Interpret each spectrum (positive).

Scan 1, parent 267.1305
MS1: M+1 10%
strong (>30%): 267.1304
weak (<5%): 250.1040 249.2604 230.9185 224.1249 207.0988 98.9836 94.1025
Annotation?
Ion formula probably C11H20N2NaO4+. (p = 0.67). Eluted at 179 s. Collision energy 35.
Structure candidates for C11H20N2O4 [M+Na]+, most likely first: 10-(carbamoylamino)-10-oxodecanoic acid, NC(=O)NC(=O)CCCCCCCCC(=O)O (0.10) | other (0.90)
Peaks: 267.1304: C11H20N2NaO4+ (precursor) | 250.1040: C11H17NNaO4+ (loss of NH3) | 224.1249: C10H19NNaO3+ (loss of HNCO) | 207.0988: C10H16NaO3+ (loss of CH4N2O)

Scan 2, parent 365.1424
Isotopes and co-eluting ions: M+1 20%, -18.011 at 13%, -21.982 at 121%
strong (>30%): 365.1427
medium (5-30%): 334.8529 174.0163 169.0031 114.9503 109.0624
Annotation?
C14H22N4NaO6+; most likely C14H22N4O6 as [M+Na]+. No structure assigned. This ion alone may not settle the call. (p = 0.85). Eluted at 179 s. Collision energy 35.
Peaks: 365.1427: C14H22N4NaO6+ (precursor) | 109.0624: C5H10NaO+

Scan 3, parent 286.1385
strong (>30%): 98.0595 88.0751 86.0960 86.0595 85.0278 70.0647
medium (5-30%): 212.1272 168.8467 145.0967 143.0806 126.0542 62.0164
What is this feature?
Ion formula probably C12H20N3O5+. (p = 0.83) The spectrum may be mixed. Eluted at 180 s. Collision energy 35.
Structure candidates for C12H19N3O5 [M+H]+, most likely first: Glycyl-prolyl-hydroxyproline, NCC(=O)N1CCCC1C(=O)N1CC(O)CC1C(=O)O (0.09) | NCC(=O)N1CC(O)CC1C(=O)N1CCCC1C(=O)O (0.03) | other (0.88)
Peaks: 212.1272: C11H18NO3+ (loss of CH2N2O2) | 145.0967: C6H13N2O2+ (loss of C6H7NO3) | 143.0806: C6H11N2O2+ (loss of C6H9NO3) | 126.0542: C6H8NO2+ (loss of C6H12N2O3) | 98.0595: C5H8NO+ (loss of C7H12N2O4) | 88.0751: C4H10NO+ (loss of C8H10N2O4) | 86.0960: C5H12N+ | 86.0595: C4H8NO+ | 85.0278: C4H5O2+ | 70.0647: C4H8N+

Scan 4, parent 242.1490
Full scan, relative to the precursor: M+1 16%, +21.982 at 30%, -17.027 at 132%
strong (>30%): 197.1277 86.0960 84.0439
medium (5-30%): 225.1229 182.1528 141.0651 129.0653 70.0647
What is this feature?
[M+H]+ of C11H19N3O3; a weak lead is CC(C)CC1NC(=O)C(CCC(N)=O)NC1=O or something close to it. (p = 0.63). Eluted at 181 s. Collision energy 35.
Structure candidates for C11H19N3O3 [M+H]+, most likely first: CC(C)CC1NC(=O)C(CCC(N)=O)NC1=O (0.63) | other (0.37)
Peaks: 225.1229: C11H17N2O3+ (loss of NH3) | 197.1277: C10H17N2O2+ (loss of CH3NO) | 141.0651: C6H9N2O2+ (loss of C5H11NO) | 129.0653: C5H9N2O2+ (loss of C6H11NO) | 86.0960: C5H12N+ (loss of C6H8N2O3) | 84.0439: C4H6NO+ (loss of C7H14N2O2) | 70.0647: C4H8N+ (loss of C7H12N2O3)

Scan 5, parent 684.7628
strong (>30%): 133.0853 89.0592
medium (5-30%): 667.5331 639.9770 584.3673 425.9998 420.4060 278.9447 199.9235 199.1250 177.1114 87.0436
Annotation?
Not annotated. The spectrum may be mixed. Eluted at 182 s. Collision energy 35.

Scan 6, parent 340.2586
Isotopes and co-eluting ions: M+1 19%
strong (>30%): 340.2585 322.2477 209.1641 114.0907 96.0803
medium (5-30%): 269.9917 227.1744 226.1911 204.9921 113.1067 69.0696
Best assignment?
Likely O=C1CCCCCNC(=O)CCCCCNC(=O)CCCCCN1 (C18H33N3O3, [M+H]+). (p = 0.75). Eluted at 183 s. Collision energy 35.
Structure candidates for C18H33N3O3 [M+H]+, most likely first: O=C1CCCCCNC(=O)CCCCCNC(=O)CCCCCN1 (0.75) | other (0.25)
Peaks: 340.2585: C18H34N3O3+ (precursor) | 322.2477: C18H32N3O2+ (loss of H2O) | 227.1744: C12H23N2O2+ (loss of C6H11NO) | 209.1641: C12H21N2O+ (loss of C6H13NO2) | 114.0907: C6H12NO+ | 113.1067: C6H13N2+ | 96.0803: C6H10N+ | 69.0696: C5H9+

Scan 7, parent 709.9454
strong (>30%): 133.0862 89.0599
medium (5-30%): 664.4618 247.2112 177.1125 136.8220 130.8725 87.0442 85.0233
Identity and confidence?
Not annotated. The spectrum may be mixed. Eluted at 184 s. Collision energy 35.

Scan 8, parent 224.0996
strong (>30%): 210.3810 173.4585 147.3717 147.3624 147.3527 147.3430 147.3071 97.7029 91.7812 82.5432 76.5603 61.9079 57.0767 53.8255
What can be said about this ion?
Composition C8H15N3NaO3+; not identified further. This ion alone may not settle the call. Some main peaks are unassigned, so the spectrum may be mixed. Eluted at 184 s. Collision energy 35.

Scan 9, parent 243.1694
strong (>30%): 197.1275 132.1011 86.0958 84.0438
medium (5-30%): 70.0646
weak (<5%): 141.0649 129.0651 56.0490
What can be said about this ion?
Ion formula probably C12H23N2O3+. (p = 0.83) The spectrum may be mixed. Eluted at 185 s. Collision energy 35.
Peaks: 197.1275: C10H17N2O2+ (loss of C2H6O) | 141.0649: C6H9N2O2+ (loss of C6H14O) | 132.1011: C6H14NO2+ (loss of C6H9NO) | 129.0651: C5H9N2O2+ (loss of C7H14O) | 86.0958: C5H12N+ (loss of C7H11NO3) | 84.0438: C4H6NO+ (loss of C8H17NO2) | 70.0646: C4H8N+ (loss of C8H15NO3) | 56.0490: C3H6N+ (loss of C9H17NO3)

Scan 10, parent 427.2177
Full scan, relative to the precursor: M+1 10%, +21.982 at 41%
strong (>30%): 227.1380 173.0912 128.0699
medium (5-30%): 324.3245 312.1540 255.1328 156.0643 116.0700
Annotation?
Ion formula probably C19H31N4O7+. (p = 0.57). Eluted at 185 s. Collision energy 35.
Peaks: 312.1540: C14H22N3O5+ (loss of C5H9NO2) | 255.1328: C12H19N2O4+ (loss of C7H12N2O3) | 227.1380: C11H19N2O3+ | 173.0912: C7H13N2O3+ | 156.0643: C7H10NO3+ | 128.0699: C6H10NO2+ | 116.0700: C5H10NO2+

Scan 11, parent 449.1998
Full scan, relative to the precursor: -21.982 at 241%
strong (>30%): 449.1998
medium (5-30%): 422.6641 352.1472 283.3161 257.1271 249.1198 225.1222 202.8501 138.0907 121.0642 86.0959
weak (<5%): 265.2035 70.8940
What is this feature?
Not annotated. Eluted at 186 s. Collision energy 35.

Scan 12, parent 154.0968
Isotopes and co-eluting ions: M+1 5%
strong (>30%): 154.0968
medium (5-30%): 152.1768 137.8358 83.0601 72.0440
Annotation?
C7H12N3O+; most likely C7H11N3O as [M+H]+. No structure assigned. (p = 0.72). Eluted at 186 s. Collision energy 35.
Structure candidates for C7H11N3O [M+H]+, most likely first: 3-(2-methylimidazol-1-yl)propanamide, Cc1nccn1CCC(N)=O (0.12) | other (0.88)
Peaks: 154.0968: C7H12N3O+ (precursor) | 83.0601: C4H7N2+ (loss of C3H5NO) | 72.0440: C3H6NO+ (loss of C4H6N2)

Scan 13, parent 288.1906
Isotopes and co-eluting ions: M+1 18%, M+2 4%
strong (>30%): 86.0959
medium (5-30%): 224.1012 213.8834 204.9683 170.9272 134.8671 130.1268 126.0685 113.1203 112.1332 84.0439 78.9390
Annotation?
Ion formula probably C13H26N3O4+. This scan alone may not settle the call. Eluted at 187 s. Collision energy 35.

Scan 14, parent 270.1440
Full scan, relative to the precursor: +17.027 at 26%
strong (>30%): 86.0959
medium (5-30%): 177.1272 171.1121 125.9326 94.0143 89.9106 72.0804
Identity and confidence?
Ion formula probably C12H20N3O4+. (p = 0.84). Eluted at 188 s. Collision energy 35.
Peaks: 171.1121: C8H15N2O2+ (loss of C4H5NO2) | 86.0959: C5H12N+ (loss of C7H8N2O4) | 72.0804: C4H10N+ (loss of C8H10N2O4)

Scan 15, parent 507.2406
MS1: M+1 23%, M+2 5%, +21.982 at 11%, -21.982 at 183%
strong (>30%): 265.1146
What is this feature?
Ion formula probably C22H36N4NaO8+. (p = 0.73). Eluted at 188 s. Collision energy 35.
Peaks: 265.1146: C11H18N2NaO4+

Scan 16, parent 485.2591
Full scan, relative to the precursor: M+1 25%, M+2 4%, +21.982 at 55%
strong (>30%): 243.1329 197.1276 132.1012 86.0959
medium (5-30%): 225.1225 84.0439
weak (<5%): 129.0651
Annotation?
Ion formula probably C22H37N4O8+. (p = 0.90). Eluted at 188 s. Collision energy 35.
Peaks: 243.1329: C11H19N2O4+ | 225.1225: C11H17N2O3+ | 197.1276: C10H17N2O2+ | 132.1012: C6H14NO2+ | 129.0651: C5H9N2O2+ | 86.0959: C5H12N+ | 84.0439: C4H6NO+

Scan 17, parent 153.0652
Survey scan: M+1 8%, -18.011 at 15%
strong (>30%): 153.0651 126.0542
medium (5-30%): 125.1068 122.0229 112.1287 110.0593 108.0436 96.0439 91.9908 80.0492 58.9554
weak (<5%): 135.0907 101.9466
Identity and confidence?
Likely N1-Methyl-2-pyridone-5-carboxamide, Cn1cc(C(N)=O)ccc1=O (C7H8N2O2, [M+H]+). (p = 0.86). Eluted at 188 s. Collision energy 35.
Structure candidates for C7H8N2O2 [M+H]+, most likely first: N1-Methyl-2-pyridone-5-carboxamide, Cn1cc(C(N)=O)ccc1=O (0.86) | 1-methyl-4-oxopyridine-2-carboxamide, Cn1ccc(=O)cc1C(N)=O (0.03) | other (0.11)
Peaks: 153.0651: C7H9N2O2+ (precursor) | 126.0542: C6H8NO2+ (loss of HCN) | 122.0229: C6H4NO2+ (loss of CH5N) | 110.0593: C6H8NO+ (loss of HNCO) | 108.0436: C6H6NO+ (loss of CH3NO) | 96.0439: C5H6NO+ (loss of C2H3NO) | 80.0492: C5H6N+ (loss of C2H3NO2)

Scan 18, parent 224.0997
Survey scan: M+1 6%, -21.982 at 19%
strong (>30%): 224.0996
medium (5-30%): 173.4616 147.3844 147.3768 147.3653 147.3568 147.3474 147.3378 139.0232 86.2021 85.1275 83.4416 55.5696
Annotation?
Composition C8H15N3NaO3+; not identified further. This ion alone may not settle the call. Eluted at 189 s. Collision energy 35.

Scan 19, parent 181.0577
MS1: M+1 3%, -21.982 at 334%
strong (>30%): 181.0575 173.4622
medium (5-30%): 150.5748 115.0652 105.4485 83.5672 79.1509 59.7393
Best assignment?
Composition C6H10N2NaO3+; not identified further. This ion alone may not settle the call. Some main peaks are unassigned, so the spectrum may be mixed. Eluted at 189 s. Collision energy 35.

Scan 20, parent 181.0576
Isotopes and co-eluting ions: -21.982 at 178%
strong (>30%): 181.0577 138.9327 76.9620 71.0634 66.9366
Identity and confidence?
Composition C6H10N2NaO3+; not identified further. This ion alone may not settle the call. Some main peaks are unassigned, so the spectrum may be mixed. Eluted at 192 s. Collision energy 35.

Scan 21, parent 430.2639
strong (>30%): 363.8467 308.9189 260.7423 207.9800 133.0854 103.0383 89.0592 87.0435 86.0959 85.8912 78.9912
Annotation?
Composition C18H40NO10+; not identified further. This scan alone may not settle the call. (p = 0.93). Eluted at 193 s. Collision energy 35.
Peaks: 133.0854: C6H13O3+ | 103.0383: C4H7O3+ | 89.0592: C4H9O2+ | 87.0435: C4H7O2+

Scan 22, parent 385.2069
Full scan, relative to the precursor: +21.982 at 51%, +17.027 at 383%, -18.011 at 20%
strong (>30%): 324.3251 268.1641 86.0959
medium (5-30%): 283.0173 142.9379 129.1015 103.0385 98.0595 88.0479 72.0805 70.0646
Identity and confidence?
No confident match or formula. Eluted at 193 s. Collision energy 35.

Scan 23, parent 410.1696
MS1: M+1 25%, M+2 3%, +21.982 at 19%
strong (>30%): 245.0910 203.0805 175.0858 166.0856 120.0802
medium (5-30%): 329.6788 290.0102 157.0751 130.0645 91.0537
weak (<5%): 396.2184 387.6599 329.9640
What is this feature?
C22H24N3O5+; most likely C22H23N3O5 as [M+H]+. No structure assigned. (p = 0.81). Eluted at 193 s. Collision energy 35.
Structure candidates for C22H23N3O5 [M+H]+, most likely first: O=C(CC1NC(=O)C(Cc2ccccc2)NC1=O)NC(Cc1ccccc1)C(=O)O (in silico) (0.17) | other (0.83)
Peaks: 245.0910: C13H13N2O3+ (loss of C9H11NO2) | 203.0805: C11H11N2O2+ | 175.0858: C10H11N2O+ | 166.0856: C9H12NO2+ | 157.0751: C10H9N2+ | 130.0645: C9H8N+ | 120.0802: C8H10N+ | 91.0537: C7H7+

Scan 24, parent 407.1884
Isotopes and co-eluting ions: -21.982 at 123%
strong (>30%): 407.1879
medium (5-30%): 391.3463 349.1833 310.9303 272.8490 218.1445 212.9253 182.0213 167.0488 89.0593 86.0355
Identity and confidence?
C17H28N4NaO6+; most likely C17H28N4O6 as [M+Na]+. No structure assigned. This scan alone may not settle the call. (p = 0.73). Eluted at 194 s. Collision energy 35.
Peaks: 407.1879: C17H28N4NaO6+ (precursor) | 349.1833: C15H26N4NaO4+ (loss of C2H2O2) | 167.0488: C12H7O+ | 89.0593: C4H9O2+

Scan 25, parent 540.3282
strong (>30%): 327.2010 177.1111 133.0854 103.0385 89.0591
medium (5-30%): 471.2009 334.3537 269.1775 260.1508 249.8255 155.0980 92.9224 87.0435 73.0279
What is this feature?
No confident match or formula. The spectrum may be mixed. Eluted at 194 s. Collision energy 35.

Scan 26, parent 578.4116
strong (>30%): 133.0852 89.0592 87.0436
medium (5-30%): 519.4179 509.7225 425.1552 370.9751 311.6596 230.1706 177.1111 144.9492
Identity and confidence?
Unassigned. The spectrum may be mixed. Eluted at 194 s. Collision energy 35.

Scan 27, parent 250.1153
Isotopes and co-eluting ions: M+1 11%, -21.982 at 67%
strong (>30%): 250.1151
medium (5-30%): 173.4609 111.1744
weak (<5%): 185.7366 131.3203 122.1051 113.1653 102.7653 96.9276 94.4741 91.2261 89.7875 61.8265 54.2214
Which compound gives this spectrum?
Composition C10H17N3NaO3+; not identified further. This ion alone may not settle the call. Eluted at 196 s. Collision energy 35.

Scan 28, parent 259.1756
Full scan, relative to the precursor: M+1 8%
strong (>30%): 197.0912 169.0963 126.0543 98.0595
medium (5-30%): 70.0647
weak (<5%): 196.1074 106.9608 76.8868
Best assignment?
Ion formula probably C11H23N4O3+. Likely class: Carboxylic acids and derivatives. (p = 0.77). Eluted at 197 s. Collision energy 35.
Peaks: 196.1074: C9H14N3O2+ (loss of C2H9NO) | 169.0963: C8H13N2O2+ (loss of C3H10N2O) | 126.0543: C6H8NO2+ (loss of C5H15N3O) | 98.0595: C5H8NO+ (loss of C6H15N3O2) | 70.0647: C4H8N+ (loss of C7H15N3O3)

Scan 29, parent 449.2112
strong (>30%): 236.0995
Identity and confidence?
Ranked ion formulas (unconfirmed): C19H33N2O10+ 0.29. Eluted at 197 s. Collision energy 35.

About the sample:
Source: Homo sapiens
Mass spectrometer: Obitrap ID-X Tribrid
Time: 2-10 days (fresh, pre-placement)
Material: tibial bone
Clinical group: deceased body donor
Decomposition stage: Fresh
Method: HILIC, positive ESI, metabolomics
Data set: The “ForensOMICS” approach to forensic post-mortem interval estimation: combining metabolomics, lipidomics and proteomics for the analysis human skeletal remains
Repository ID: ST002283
